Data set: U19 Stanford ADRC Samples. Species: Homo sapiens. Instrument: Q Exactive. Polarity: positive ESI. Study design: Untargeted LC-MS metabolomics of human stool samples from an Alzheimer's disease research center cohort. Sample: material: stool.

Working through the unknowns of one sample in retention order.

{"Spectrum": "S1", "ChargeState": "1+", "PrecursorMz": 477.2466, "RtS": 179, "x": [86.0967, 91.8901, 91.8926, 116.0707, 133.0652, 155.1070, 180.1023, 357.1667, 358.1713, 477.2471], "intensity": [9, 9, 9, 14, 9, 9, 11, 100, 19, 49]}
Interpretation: Small ions: 155.1070 C9H15O2+, 116.0707 C5H10NO2+, 86.0967 C5H12N+.

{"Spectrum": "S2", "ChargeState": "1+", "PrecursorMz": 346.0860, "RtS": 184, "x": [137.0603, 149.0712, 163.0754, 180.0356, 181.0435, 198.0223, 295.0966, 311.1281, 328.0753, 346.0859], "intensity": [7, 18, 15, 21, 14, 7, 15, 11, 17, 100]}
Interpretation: Ion C16H16N3O4S+, likely [M+H]+ of C16H15N3O4S; structure open. Estimated probability 0.85.
Peak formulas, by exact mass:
m/z 346.0859 precursor
m/z 328.0753 C16H14N3O3S+ (loss of H2O)
m/z 295.0966 C16H13N3O3+•
m/z 198.0223 C8H8NO3S+
m/z 181.0435 C8H9N2OS+
m/z 180.0356 C8H8N2OS+•
m/z 163.0754 C10H11O2+
m/z 149.0712 C8H9N2O+
m/z 137.0603 C8H9O2+
Possible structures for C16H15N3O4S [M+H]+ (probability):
COc1ccc2nc(SCc3[nH]cc(C)c(=O)c3C(=O)O)[nH]c2c1 (in silico) 8%
COc1ccc2nc(SCc3[nH]cc(C(=O)O)c(=O)c3C)[nH]c2c1 (in silico) 7%
other 85%

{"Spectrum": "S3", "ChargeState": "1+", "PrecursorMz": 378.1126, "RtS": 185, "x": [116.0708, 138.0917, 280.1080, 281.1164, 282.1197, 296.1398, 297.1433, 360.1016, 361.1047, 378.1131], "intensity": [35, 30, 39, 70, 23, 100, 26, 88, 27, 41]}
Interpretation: Tentatively COc1ccc2nc(S(=O)(=O)Cc3ncc(CO)c(OC)c3C)[nH]c2c1 (C17H19N3O5S, [M+H]+). Estimated probability 0.67.
Peak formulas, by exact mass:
m/z 378.1131 precursor
m/z 360.1016 C17H18N3O4S+ (loss of H2O)
m/z 296.1398 C17H18N3O2+ (loss of H2O3S)
m/z 281.1164 C16H15N3O2+•
m/z 280.1080 C16H14N3O2+ (loss of CH6O3S)
m/z 138.0917 C8H12NO+
m/z 116.0708 C5H10NO2+
Possible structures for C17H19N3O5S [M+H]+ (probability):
COc1ccc2nc(S(=O)(=O)Cc3ncc(CO)c(OC)c3C)[nH]c2c1 67%
other 33%

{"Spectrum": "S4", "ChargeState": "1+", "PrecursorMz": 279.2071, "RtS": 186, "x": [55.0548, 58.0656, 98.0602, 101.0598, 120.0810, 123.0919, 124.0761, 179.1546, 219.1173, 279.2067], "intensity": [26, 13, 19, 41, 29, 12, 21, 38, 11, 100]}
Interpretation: Ion formula probably C16H27N2O2+. Estimated probability 0.84.
Peak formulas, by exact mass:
m/z 279.2067 precursor
m/z 179.1546 C11H19N2+
m/z 124.0761 C7H10NO+
m/z 123.0919 C7H11N2+
m/z 120.0810 C8H10N+
m/z 101.0598 C5H9O2+
m/z 98.0602 C5H8NO+
m/z 58.0656 C3H8N+
m/z 55.0548 C4H7+

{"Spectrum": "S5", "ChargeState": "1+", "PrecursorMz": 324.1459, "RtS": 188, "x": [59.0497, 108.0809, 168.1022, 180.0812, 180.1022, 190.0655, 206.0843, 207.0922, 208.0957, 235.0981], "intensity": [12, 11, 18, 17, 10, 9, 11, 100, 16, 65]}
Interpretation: Small ions: 108.0809 C7H10N+, 59.0497 C3H7O+.

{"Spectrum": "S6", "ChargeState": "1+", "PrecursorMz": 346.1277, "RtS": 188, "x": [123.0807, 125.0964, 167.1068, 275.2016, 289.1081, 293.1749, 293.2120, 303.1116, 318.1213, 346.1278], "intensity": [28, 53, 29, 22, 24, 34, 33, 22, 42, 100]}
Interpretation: Small ions: 125.0964 C8H13O+, 123.0807 C8H11O+.

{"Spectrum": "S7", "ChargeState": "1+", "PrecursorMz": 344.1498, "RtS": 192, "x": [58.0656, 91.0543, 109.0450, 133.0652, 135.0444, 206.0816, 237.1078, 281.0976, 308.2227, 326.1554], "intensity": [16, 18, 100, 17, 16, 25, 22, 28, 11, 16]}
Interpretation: Small ions: 91.0543 C7H7+, 58.0656 C3H8N+. Commonly read as 91.0543 (benzyl or tropylium), though other structures fit.

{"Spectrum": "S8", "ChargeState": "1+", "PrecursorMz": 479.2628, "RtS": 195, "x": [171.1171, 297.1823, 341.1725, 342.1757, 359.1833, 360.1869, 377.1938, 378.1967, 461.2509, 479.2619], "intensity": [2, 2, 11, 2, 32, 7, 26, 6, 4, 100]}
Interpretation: Ion C24H40NaO8+, likely [M+Na]+ of C24H40O8; structure open. Likely class: Fatty Acyls. Estimated probability 0.84.
Peak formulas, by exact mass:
m/z 479.2619 precursor
m/z 461.2509 C24H38NaO7+ (loss of H2O)
m/z 377.1938 C19H30NaO6+
m/z 359.1833 C19H28NaO5+
m/z 297.1823 C18H26NaO2+
m/z 171.1171 C13H15+
Possible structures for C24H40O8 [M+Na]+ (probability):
CCC(C)C(=O)OC1CC(C)C(O)C2(O)C=CC(C)C(CCC(O)CC(O)CC(=O)O)C12 (in silico) 6%
CCC(C)C(=O)OC1CC(C)C(O)C2=CC(O)C(C)C(CCC(O)CC(O)CC(=O)O)C21 (in silico) 5%
other 89%

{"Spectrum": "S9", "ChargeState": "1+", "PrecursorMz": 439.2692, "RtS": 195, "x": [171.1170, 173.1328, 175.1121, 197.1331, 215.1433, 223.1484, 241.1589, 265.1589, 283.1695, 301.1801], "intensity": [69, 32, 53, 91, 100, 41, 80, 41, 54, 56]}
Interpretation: Ion formula probably C24H39O7+. Estimated probability 0.62.
Peak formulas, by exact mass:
m/z 241.1589 C17H21O+
m/z 223.1484 C17H19+
m/z 215.1433 C15H19O+
m/z 197.1331 C15H17+
m/z 175.1121 C12H15O+
m/z 173.1328 C13H17+
m/z 171.1170 C13H15+
Possible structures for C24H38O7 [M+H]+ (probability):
CCC(C)C(=O)OC1CC(O)C=C2C=CC(C)C(CCC(O)CC(O)CC(=O)O)C21C 20%
CCC(C)C(=O)OC1CC(CO)C=C2C=CC(C)C(CCC(O)CC(O)CC(=O)O)C21 10%
CCC(C)C(=O)OC1CC(C)C(O)C2=CC(O)C(C)C(CCC3CC(O)CC(=O)O3)C21 6%
other 64%

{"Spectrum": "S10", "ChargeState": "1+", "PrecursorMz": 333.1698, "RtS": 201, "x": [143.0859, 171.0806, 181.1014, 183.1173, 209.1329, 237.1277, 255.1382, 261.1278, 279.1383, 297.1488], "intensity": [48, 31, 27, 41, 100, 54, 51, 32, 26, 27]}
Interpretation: Ion formula probably C19H25O5+. Estimated probability 0.63.
Peak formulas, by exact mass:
m/z 297.1488 C19H21O3+ (loss of 2 H2O)
m/z 279.1383 C19H19O2+ (loss of 3 H2O)
m/z 261.1278 C19H17O+ (loss of H8O4)
m/z 255.1382 C17H19O2+ (loss of C2H6O3)
m/z 237.1277 C17H17O+ (loss of C2H8O4)
m/z 209.1329 C16H17+
m/z 183.1173 C14H15+
m/z 181.1014 C14H13+
m/z 171.0806 C12H11O+
m/z 143.0859 C11H11+

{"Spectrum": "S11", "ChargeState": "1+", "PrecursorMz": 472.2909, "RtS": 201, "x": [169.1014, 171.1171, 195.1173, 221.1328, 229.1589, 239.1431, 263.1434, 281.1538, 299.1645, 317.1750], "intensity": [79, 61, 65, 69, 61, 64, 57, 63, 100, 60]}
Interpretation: Ion formula probably C24H42NO8+. Estimated probability 0.60.
Peak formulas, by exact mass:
m/z 239.1431 C17H19O+
m/z 229.1589 C16H21O+
m/z 221.1328 C17H17+
m/z 195.1173 C15H15+
m/z 171.1171 C13H15+
m/z 169.1014 C13H13+

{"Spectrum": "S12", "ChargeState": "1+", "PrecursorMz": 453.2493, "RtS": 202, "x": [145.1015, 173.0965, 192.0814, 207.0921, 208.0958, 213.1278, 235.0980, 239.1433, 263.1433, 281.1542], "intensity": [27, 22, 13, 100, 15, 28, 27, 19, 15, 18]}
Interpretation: Ion C24H37O8+, likely [M+H]+ of C24H36O8; structure open.

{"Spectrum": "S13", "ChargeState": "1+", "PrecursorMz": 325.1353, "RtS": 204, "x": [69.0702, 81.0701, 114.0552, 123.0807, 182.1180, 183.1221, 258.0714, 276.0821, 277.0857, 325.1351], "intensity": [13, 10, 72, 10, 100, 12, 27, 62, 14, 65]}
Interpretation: Ion C19H18FN2O2+, likely [M+H]+ of C19H17FN2O2; structure open. Estimated probability 0.80.
Peak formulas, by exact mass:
m/z 325.1351 precursor
m/z 276.0821 C18H11FNO+ (loss of CH7NO)
m/z 258.0714 C18H9FN+ (loss of CH9NO2)
m/z 123.0807 C8H11O+
m/z 114.0552 C5H8NO2+
m/z 81.0701 C6H9+
m/z 69.0702 C5H9+
Possible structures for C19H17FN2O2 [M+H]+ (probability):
CNCCCC1(c2ccc(F)cc2)OC(=O)c2cc(C#N)ccc21 43%
CNC(=O)CCC1(c2ccc(F)cc2)OCc2cc(C#N)ccc21 4%
other 53%

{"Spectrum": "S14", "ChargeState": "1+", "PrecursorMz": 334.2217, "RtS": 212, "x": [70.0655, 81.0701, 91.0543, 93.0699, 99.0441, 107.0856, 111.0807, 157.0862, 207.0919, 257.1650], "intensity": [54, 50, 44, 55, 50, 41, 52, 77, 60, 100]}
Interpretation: Ion formula probably C16H32NO6+. Another ion of the same compound would help confirm this. Estimated probability 0.53.
Peak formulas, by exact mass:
m/z 157.0862 C8H13O3+
m/z 111.0807 C7H11O+
m/z 107.0856 C8H11+
m/z 99.0441 C5H7O2+
m/z 93.0699 C7H9+
m/z 91.0543 C7H7+
m/z 81.0701 C6H9+
m/z 70.0655 C4H8N+

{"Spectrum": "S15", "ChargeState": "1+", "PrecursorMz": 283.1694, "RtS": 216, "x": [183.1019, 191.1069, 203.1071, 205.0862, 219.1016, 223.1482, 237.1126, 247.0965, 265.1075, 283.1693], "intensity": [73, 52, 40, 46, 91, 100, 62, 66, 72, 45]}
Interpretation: Ion formula probably C19H23O2+.

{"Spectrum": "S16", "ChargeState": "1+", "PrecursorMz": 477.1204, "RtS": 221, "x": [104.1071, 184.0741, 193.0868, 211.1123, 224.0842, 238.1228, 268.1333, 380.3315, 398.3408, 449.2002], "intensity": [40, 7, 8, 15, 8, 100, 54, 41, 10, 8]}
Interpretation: [M+K]+ of C22H23ClN6O2; a weak lead is CC(O)CCc1nc(Cl)c(CO)n1Cc1ccc(-c2ccccc2-c2nn[nH]n2)cc1 or something close to it. Another ion of the same compound would help confirm this. Estimated probability 0.51.
Peak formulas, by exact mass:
m/z 238.1228 C16H16NO+
m/z 211.1123 C15H15O+
m/z 184.0741 C7H15KNO2+
m/z 104.1071 C5H14NO+

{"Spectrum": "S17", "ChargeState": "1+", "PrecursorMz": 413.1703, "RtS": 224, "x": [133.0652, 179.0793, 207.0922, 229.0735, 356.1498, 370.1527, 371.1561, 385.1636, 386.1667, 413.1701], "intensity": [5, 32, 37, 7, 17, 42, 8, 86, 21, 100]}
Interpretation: Ion formula C21H22N6NaO2+; adduct and structure open. Another ion of the same compound would help confirm this.

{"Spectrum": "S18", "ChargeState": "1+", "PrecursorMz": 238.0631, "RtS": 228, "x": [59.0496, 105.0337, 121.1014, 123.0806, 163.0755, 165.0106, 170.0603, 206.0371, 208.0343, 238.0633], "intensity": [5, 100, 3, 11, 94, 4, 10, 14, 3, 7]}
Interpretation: Ion C12H13ClNO2+, likely [M+H]+ of C12H12ClNO2; structure open. Estimated probability 0.87.
Peak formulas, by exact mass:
m/z 238.0633 precursor
m/z 206.0371 C11H9ClNO+ (loss of CH4O)
m/z 170.0603 C11H8NO+ (loss of CH5ClO)
m/z 163.0755 C10H11O2+ (loss of C2H2ClN)
m/z 123.0806 C8H11O+
m/z 105.0337 C7H5O+
m/z 59.0496 C3H7O+

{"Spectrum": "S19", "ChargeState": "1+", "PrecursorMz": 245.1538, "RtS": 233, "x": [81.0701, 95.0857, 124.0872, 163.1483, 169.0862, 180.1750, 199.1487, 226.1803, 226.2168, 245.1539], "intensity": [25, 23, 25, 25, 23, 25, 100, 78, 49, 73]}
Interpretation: Losses from the precursor: CH2O2 to 199.1487. Small ions: 163.1483 C12H19+, 124.0872 C6H10N3+, 95.0857 C7H11+, 81.0701 C6H9+.

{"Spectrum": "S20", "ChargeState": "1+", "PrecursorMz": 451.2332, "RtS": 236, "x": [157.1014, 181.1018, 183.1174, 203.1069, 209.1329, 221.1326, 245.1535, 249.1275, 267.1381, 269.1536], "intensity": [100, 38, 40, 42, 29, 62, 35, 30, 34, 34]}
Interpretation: Ion formula probably C24H35O8+. Estimated probability 0.84.
Peak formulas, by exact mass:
m/z 269.1536 C18H21O2+
m/z 245.1535 C16H21O2+
m/z 221.1326 C17H17+
m/z 209.1329 C16H17+
m/z 203.1069 C13H15O2+
m/z 183.1174 C14H15+
m/z 181.1018 C14H13+
m/z 157.1014 C12H13+

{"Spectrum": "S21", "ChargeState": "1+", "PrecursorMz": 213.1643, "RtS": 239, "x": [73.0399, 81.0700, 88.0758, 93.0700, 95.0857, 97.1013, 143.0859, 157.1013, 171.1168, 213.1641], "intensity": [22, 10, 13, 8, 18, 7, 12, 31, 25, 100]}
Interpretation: Ion formula probably C16H21+. Estimated probability 0.84.
Peak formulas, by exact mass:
m/z 213.1641 precursor
m/z 171.1168 C13H15+ (loss of C3H6)
m/z 157.1013 C12H13+ (loss of C4H8)
m/z 143.0859 C11H11+ (loss of C5H10)
m/z 97.1013 C7H13+
m/z 95.0857 C7H11+
m/z 93.0700 C7H9+
m/z 81.0700 C6H9+

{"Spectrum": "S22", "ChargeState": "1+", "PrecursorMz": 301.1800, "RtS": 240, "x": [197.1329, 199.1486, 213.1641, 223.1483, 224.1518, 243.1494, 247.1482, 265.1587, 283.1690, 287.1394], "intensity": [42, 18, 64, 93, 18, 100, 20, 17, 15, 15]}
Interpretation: Ion C19H25O3+, likely [M+H]+ of C19H24O3; structure open. Estimated probability 0.94.
Peak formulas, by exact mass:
m/z 283.1690 C19H23O2+ (loss of H2O)
m/z 265.1587 C19H21O+ (loss of 2 H2O)
m/z 247.1482 C19H19+ (loss of 3 H2O)
m/z 223.1483 C17H19+ (loss of C2H6O3)
m/z 213.1641 C16H21+ (loss of C3H4O3)
m/z 199.1486 C15H19+
m/z 197.1329 C15H17+
Possible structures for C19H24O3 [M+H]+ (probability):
Cc1ccc2c(c1)C=CC(C)C2CCC1CC(O)CC(=O)O1 41%
6-[(E)-2-(2-cyclohexylphenyl)ethenyl]-4-hydroxyoxan-2-one, O=C1CC(O)CC(C=Cc2ccccc2C2CCCCC2)O1 4%
other 55%

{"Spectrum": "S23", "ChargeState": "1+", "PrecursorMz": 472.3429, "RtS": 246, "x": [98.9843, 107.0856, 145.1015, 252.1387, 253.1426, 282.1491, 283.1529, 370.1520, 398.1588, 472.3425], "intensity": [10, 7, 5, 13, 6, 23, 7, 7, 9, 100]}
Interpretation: Ion formula probably C29H46NO4+.

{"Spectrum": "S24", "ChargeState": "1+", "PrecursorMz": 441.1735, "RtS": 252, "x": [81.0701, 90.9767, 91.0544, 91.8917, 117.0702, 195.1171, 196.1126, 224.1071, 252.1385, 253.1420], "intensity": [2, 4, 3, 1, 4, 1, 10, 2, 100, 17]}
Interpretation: Unassigned.

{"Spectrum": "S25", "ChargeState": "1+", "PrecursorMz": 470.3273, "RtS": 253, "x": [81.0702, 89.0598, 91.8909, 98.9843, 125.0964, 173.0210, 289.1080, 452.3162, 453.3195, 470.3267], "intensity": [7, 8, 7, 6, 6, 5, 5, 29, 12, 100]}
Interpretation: Ion formula probably C29H44NO4+.

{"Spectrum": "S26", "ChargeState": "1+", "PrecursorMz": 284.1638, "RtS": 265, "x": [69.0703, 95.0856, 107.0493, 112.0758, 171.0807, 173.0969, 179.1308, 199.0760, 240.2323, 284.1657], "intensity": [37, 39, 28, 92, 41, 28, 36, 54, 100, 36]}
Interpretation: Ion formula probably C18H22NO2+. This scan alone may not settle the call. Estimated probability 0.55.
Peak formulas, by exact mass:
m/z 284.1657 precursor
m/z 199.0760 C13H11O2+ (loss of C5H11N)
m/z 179.1308 C11H17NO+•
m/z 173.0969 C12H13O+
m/z 171.0807 C12H11O+
m/z 112.0758 C6H10NO+
m/z 107.0493 C7H7O+
m/z 95.0856 C7H11+
m/z 69.0703 C5H9+

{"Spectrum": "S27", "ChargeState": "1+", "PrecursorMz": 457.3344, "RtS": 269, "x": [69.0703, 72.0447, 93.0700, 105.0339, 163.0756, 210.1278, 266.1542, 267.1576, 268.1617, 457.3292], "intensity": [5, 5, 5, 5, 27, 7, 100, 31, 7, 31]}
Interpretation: Small ions: 93.0700 C7H9+, 69.0703 C5H9+.

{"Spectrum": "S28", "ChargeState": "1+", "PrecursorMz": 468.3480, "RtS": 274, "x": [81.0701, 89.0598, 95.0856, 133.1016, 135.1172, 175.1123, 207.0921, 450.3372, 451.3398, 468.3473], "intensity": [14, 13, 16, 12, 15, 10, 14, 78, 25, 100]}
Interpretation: Ion formula probably C30H46NO3+. Estimated probability 0.87.
Peak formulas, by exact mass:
m/z 468.3473 precursor
m/z 450.3372 C30H44NO2+ (loss of H2O)
m/z 175.1123 C12H15O+
m/z 135.1172 C10H15+
m/z 133.1016 C10H13+
m/z 95.0856 C7H11+
m/z 81.0701 C6H9+

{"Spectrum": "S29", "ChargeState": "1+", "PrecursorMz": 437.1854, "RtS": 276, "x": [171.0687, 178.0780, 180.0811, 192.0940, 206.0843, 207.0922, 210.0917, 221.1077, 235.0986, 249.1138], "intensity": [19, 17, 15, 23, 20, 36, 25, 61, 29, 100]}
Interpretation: Ion C23H26ClN6O+, likely [M+H]+ of C23H25ClN6O; structure open. Estimated probability 0.82.
Peak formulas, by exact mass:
m/z 249.1138 C15H13N4+
m/z 235.0986 C14H11N4+
m/z 221.1077 C15H13N2+
m/z 210.0917 C14H12NO+
m/z 207.0922 C14H11N2+
m/z 206.0843 C14H10N2+•
m/z 192.0940 C15H12+•
m/z 180.0811 C13H10N+
m/z 178.0780 C14H10+•
m/z 171.0687 C8H12ClN2+
Possible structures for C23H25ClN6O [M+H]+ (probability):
CCCCc1nc(Cl)c(CO)n1Cc1ccc(-c2ccccc2-c2nnn(C)n2)cc1 20%
CCCCc1nc(Cl)c(COC)n1Cc1ccc(-c2ccccc2-c2nn[nH]n2)cc1 15%
other 65%

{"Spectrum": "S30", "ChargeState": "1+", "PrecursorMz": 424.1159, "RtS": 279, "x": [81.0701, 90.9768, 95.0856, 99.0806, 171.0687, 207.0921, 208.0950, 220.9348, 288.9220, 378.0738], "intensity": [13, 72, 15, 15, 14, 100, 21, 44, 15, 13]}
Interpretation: Losses from the precursor: C2H6O to 378.0738. Small ions: 99.0806 C6H11O+, 95.0856 C7H11+, 81.0701 C6H9+.
